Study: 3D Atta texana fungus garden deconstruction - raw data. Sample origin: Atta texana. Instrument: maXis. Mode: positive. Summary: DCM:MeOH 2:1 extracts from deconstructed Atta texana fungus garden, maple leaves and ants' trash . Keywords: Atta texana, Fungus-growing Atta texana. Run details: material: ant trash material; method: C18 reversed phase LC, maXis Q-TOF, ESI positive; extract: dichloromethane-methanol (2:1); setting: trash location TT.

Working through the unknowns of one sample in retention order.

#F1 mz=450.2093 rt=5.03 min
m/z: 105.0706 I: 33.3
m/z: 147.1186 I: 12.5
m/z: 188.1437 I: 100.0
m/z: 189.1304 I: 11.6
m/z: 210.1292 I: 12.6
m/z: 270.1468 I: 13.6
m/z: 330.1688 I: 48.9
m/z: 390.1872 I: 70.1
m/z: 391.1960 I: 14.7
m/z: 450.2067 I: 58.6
Precursor loses C2H4O2 to 390.1872, C6H12O6 to 270.1468. Fragments with one fitting formula: 105.0706 C8H9+.

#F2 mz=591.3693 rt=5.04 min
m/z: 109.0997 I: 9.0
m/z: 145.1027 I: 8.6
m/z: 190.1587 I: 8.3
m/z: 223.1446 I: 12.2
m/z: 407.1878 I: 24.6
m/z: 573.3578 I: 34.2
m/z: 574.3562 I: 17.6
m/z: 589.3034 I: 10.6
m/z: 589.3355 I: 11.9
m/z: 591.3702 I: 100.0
Precursor loses H2O to 573.3578.

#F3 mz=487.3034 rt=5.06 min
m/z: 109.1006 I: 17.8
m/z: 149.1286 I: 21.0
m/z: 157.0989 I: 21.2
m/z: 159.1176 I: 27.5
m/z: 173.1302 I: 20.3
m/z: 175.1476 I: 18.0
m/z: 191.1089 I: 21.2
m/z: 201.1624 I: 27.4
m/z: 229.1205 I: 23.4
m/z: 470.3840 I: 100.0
Best ion formula, uncertain: C29H43O6+. A better scan would help confirm this.
